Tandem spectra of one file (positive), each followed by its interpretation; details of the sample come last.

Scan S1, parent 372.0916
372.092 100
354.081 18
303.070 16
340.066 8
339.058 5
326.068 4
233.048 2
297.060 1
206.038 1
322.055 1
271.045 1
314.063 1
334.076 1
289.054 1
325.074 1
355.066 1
Candidate ion formulas, none certain: C20H20ClNO2P+ 0.15; C19H16ClFN3O2+ 0.10. Mass differences fit H2O to 354.081, CH4O to 340.066. Eluted at 3.3 min.

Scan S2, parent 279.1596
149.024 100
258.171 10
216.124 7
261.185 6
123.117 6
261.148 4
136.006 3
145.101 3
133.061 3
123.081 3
Ion C16H23O4+, likely [M+H]+ of C16H22O4; structure open. Likely class: Benzene and substituted derivatives. Eluted at 3.4 min.
Peaks:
123.117 C9H15+
149.024 C8H5O3+
Chance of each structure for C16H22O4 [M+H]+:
Dibutyl phthalate, CCCCOC(=O)c1ccccc1C(=O)OCCCC, p=0.30
Diisobutyl phthalate, CC(C)COC(=O)c1ccccc1C(=O)OCC(C)C, p=0.07
MEHP, CCCCC(CC)COC(=O)c1ccccc1C(=O)O, p=0.05
something else, p=0.58

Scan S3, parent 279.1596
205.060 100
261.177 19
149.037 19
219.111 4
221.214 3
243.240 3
Composition C16H23O4+; not identified further. A better scan would help confirm this. Some main peaks are unassigned, so the spectrum may be mixed. Eluted at 3.4 min.

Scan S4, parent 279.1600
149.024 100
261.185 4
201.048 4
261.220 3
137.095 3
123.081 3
Tentatively Dibutyl phthalate, CCCCOC(=O)c1ccccc1C(=O)OCCCC or a related isomer (C16H22O4, [M+H]+). Likely class: Benzene and substituted derivatives. Eluted at 3.6 min.
Peaks:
149.024 C8H5O3+
Chance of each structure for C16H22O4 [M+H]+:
Dibutyl phthalate, CCCCOC(=O)c1ccccc1C(=O)OCCCC, p=0.51
Diisobutyl phthalate, CC(C)COC(=O)c1ccccc1C(=O)OCC(C)C, p=0.07
MEHP, CCCCC(CC)COC(=O)c1ccccc1C(=O)O, p=0.05
something else, p=0.37

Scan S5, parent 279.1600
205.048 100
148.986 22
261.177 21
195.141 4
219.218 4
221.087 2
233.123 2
Best ion formula, uncertain: C16H23O4+. A better scan would help confirm this. Some main peaks are unassigned, so the spectrum may be mixed. Eluted at 3.6 min.

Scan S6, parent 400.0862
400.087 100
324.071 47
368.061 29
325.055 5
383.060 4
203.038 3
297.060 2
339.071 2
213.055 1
Candidate ion formulas, none certain: C16H23BrN3O4+ 0.26. Mass differences fit CH4O to 368.061. Eluted at 3.6 min.

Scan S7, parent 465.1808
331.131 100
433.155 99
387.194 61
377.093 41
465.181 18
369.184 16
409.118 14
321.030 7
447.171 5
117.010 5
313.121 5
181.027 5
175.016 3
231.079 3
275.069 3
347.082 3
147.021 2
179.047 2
Candidate ion formulas, none certain: C20H35O8P2+ 0.82. Top candidate: [M+H]+ of C20H34O8P2. If C20H35O8P2+: peaks explained: 447.171 C20H33O7P2+, 433.155 C19H31O7P2+, 409.118 C16H27O8P2+, 377.093 C15H23O7P2+, 369.184 C19H30O5P+, 321.030 C11H15O7P2+, 313.121 C15H22O5P+, 181.027 C5H10O5P+. Mass differences fit CH4O to 433.155, C4H8 to 409.118. Eluted at 3.8 min.

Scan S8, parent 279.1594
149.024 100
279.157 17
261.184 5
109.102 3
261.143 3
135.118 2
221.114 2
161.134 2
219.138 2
Ion C16H23O4+, likely [M+H]+ of C16H22O4; structure open. A better scan would help confirm this. Eluted at 3.9 min.
Peaks:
149.024 C8H5O3+
279.157 C16H23O4+ (precursor)
Chance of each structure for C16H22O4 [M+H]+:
Dibutyl phthalate, CCCCOC(=O)c1ccccc1C(=O)OCCCC, p=0.30
Diisobutyl phthalate, CC(C)COC(=O)c1ccccc1C(=O)OCC(C)C, p=0.05
Octyl hydrogen phthalate, CCCCCCCCOC(=O)c1ccccc1C(=O)O, p=0.05
MEHP, CCCCC(CC)COC(=O)c1ccccc1C(=O)O, p=0.03
something else, p=0.57

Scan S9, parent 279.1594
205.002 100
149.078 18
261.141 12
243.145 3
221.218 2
Composition C16H23O4+; not identified further. A better scan would help confirm this. Some main peaks are unassigned, so the spectrum may be mixed. Eluted at 3.9 min.

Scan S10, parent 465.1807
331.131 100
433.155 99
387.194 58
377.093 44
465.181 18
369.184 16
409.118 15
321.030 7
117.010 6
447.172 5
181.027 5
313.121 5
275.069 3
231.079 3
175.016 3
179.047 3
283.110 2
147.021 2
Candidate ion formulas, none certain: C20H35O8P2+ 0.82. Top candidate: [M+H]+ of C20H34O8P2. If C20H35O8P2+: main product ions: 447.172 C20H33O7P2+, 433.155 C19H31O7P2+, 409.118 C16H27O8P2+, 377.093 C15H23O7P2+, 369.184 C19H30O5P+, 321.030 C11H15O7P2+, 313.121 C15H22O5P+, 181.027 C5H10O5P+. Mass differences fit CH4O to 433.155, C4H8 to 409.118. Eluted at 4.0 min.

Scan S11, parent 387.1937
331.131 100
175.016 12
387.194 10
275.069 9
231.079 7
Candidate ion formulas, none certain: C19H32O6P+ 0.58; C24H28NaO3+ 0.08. If C19H32O6P+: peaks explained: 331.131 C15H24O6P+, 275.069 C11H16O6P+, 231.079 C10H16O4P+, 175.016 C6H8O4P+. Mass differences fit C4H8 to 331.131. Eluted at 4.0 min.

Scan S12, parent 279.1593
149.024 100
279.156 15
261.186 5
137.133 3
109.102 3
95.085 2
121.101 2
Tentatively Dibutyl phthalate, CCCCOC(=O)c1ccccc1C(=O)OCCCC or a related isomer (C16H22O4, [M+H]+). Likely class: Benzene and substituted derivatives. Eluted at 4.1 min.
Peaks:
149.024 C8H5O3+
Chance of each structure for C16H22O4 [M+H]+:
Dibutyl phthalate, CCCCOC(=O)c1ccccc1C(=O)OCCCC, p=0.51
Diisobutyl phthalate, CC(C)COC(=O)c1ccccc1C(=O)OCC(C)C, p=0.07
MEHP, CCCCC(CC)COC(=O)c1ccccc1C(=O)O, p=0.05
something else, p=0.37

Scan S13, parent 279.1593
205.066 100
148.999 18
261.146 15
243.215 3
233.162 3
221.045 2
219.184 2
Composition C16H23O4+; not identified further. A better scan would help confirm this. Some main peaks are unassigned, so the spectrum may be mixed. Eluted at 4.1 min.

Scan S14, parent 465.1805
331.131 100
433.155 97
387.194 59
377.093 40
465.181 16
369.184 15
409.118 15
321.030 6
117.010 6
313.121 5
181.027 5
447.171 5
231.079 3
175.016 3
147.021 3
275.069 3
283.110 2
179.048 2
Candidate ion formulas, none certain: C20H35O8P2+ 0.80. Top candidate: [M+H]+ of C20H34O8P2. If C20H35O8P2+: fragment formulas: 447.171 C20H33O7P2+, 433.155 C19H31O7P2+, 409.118 C16H27O8P2+, 377.093 C15H23O7P2+, 369.184 C19H30O5P+, 321.030 C11H15O7P2+, 313.121 C15H22O5P+, 181.027 C5H10O5P+. Mass differences fit CH4O to 433.155, C4H8 to 409.118. Eluted at 4.1 min.

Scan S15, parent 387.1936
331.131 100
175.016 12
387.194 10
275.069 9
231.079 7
Candidate ion formulas, none certain: C19H32O6P+ 0.61; C24H28NaO3+ 0.09. If C19H32O6P+: main product ions: 331.131 C15H24O6P+, 275.069 C11H16O6P+, 231.079 C10H16O4P+, 175.016 C6H8O4P+. Mass differences fit C4H8 to 331.131. Eluted at 4.1 min.

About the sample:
MS platform: LTQ Velos ETD
Run type: pooled QC
Method: lipidomics LC-MS/MS positive mode
Project: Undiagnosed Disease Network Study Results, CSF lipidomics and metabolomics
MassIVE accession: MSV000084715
